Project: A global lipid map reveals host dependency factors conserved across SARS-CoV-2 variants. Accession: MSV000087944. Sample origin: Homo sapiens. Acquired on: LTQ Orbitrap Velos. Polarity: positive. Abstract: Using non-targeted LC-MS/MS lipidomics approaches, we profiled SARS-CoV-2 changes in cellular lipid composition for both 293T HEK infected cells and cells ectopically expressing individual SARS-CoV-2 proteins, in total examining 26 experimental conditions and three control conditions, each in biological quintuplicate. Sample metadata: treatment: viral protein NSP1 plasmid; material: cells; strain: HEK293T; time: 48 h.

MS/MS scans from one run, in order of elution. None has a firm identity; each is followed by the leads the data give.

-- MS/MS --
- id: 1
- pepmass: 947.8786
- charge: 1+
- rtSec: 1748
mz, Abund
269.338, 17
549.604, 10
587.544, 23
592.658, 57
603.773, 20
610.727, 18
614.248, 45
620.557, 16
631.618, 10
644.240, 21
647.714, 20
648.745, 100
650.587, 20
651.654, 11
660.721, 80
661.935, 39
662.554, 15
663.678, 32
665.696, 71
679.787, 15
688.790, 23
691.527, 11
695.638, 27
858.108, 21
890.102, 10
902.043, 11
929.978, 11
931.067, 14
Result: Tentative composition C59H115N2O6+. This ion alone may not settle the call.

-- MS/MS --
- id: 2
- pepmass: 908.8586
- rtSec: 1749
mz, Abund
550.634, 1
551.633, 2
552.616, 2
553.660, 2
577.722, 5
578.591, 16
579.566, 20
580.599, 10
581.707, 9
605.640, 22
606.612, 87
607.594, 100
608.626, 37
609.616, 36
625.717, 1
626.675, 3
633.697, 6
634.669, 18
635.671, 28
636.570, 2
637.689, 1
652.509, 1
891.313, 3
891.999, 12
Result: Tentative composition C57H112NO6+. What was isolated is the M+2 isotope of that ion.

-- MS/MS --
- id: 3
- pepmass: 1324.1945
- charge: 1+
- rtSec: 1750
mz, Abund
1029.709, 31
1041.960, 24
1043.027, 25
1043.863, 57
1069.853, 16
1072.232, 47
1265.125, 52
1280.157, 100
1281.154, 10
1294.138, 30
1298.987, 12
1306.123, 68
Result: Tentative composition C90H156NaO4+. This ion alone may not settle the call.

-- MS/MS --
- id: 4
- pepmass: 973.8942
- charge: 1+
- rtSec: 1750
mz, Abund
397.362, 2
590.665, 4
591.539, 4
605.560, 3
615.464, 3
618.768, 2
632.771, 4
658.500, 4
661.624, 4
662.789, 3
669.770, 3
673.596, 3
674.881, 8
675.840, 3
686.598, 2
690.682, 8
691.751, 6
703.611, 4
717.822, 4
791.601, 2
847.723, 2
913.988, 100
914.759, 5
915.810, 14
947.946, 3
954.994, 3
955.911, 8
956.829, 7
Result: Tentative composition C61H117N2O6+. This ion alone may not settle the call.

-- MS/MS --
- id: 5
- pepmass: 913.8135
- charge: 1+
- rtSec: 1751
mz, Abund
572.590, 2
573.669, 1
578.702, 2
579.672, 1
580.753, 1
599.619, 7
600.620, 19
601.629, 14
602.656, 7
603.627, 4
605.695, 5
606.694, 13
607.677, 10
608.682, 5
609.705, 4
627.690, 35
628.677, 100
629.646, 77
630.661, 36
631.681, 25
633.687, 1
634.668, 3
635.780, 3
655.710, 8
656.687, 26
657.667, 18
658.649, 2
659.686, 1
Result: Tentative composition C57H108NaO6+. What was isolated is the M+2 isotope of that ion.

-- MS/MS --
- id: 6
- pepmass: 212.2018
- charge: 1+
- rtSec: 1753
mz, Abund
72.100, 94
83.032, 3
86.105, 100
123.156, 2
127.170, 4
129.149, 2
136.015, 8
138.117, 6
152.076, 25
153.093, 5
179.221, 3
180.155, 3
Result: Tentative composition C13H26NO+. A better scan would help confirm this. Much of the strong signal is not assigned to this ion.

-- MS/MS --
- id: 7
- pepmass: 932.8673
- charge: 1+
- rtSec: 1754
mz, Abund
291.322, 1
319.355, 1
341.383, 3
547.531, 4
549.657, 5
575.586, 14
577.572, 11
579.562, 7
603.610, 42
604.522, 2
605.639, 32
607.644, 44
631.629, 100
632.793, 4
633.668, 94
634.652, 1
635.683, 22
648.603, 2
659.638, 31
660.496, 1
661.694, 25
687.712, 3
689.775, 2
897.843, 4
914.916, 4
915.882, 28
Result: The ion is C59H114NO6+.

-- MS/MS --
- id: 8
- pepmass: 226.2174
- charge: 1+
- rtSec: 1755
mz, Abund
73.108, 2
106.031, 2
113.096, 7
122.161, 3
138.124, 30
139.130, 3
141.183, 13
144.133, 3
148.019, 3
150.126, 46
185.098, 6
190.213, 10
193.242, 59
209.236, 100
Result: Tentative composition C14H28NO+. A better scan would help confirm this. Much of the strong signal is not assigned to this ion.

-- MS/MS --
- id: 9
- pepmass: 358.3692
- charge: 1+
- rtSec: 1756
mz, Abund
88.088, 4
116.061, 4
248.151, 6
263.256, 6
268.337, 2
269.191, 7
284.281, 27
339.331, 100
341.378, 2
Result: Tentative composition C22H48NO2+. Much of the strong signal is not assigned to this ion.

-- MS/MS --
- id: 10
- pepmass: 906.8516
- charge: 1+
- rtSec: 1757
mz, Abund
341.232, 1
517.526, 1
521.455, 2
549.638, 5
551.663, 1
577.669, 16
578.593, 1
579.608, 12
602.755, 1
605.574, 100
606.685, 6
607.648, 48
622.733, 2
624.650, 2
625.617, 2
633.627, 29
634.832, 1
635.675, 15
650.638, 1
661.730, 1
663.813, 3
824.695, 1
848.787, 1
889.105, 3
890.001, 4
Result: Tentative composition C57H112NO6+.

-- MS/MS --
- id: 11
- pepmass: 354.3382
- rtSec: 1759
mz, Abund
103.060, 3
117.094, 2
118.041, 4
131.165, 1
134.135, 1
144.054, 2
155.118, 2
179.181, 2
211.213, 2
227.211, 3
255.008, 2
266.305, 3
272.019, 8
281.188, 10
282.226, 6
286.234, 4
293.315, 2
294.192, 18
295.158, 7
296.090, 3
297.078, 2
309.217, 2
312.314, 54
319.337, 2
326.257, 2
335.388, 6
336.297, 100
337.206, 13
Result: Tentative composition C22H44NO2+. A better scan would help confirm this. Much of the strong signal is not assigned to this ion.

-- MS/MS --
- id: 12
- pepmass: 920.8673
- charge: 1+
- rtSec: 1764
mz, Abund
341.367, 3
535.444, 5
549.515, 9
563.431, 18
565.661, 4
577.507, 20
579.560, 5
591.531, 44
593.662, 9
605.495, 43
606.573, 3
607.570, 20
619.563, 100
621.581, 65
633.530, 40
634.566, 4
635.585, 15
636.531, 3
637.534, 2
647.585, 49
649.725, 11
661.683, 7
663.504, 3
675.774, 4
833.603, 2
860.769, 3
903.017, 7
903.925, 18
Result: The ion is C58H114NO6+.

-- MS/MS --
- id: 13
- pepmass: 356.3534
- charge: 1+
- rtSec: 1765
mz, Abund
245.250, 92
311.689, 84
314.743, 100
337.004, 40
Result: The ion is C22H46NO2+. Much of the strong signal is not assigned to this ion.

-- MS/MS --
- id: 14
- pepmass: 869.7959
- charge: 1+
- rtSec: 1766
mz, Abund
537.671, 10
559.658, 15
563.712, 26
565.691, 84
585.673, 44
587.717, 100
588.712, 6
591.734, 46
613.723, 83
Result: Tentative composition C55H106NaO5+. This ion alone may not settle the call.

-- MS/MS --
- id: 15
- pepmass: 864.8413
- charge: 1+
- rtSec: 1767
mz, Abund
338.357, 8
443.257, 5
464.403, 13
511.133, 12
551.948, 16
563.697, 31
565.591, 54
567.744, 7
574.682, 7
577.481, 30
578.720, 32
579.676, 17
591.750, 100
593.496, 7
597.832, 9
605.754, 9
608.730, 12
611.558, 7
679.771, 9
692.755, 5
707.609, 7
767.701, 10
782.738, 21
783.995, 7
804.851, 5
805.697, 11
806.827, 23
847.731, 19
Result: Tentative composition C55H110NO5+. A better scan would help confirm this.

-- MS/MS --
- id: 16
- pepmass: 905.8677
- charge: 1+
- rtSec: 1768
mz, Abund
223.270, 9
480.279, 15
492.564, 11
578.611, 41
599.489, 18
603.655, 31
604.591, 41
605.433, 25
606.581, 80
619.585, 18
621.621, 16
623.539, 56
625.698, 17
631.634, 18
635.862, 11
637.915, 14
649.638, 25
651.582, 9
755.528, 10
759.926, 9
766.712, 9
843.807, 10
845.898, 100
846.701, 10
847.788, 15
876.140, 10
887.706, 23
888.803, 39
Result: Tentative composition C57H113N2O5+. This ion alone may not settle the call.

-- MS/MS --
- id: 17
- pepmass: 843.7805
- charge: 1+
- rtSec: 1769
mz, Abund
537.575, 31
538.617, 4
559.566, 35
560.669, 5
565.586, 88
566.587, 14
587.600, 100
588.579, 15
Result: Tentative composition C53H104NaO5+. This ion alone may not settle the call.

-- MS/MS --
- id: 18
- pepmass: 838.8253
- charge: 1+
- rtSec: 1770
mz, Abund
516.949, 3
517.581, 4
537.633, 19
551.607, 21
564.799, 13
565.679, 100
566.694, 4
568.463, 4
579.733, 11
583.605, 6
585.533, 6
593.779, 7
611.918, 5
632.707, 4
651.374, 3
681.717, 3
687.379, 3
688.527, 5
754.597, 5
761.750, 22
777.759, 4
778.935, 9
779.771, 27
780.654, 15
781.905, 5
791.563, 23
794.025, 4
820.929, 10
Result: Tentative composition C53H108NO5+. A better scan would help confirm this.

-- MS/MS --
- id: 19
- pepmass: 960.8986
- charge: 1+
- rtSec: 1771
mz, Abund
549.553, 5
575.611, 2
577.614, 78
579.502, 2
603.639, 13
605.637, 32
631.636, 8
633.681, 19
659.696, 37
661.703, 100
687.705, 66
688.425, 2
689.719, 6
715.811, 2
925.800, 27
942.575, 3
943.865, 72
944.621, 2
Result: Tentative composition C61H118NO6+.
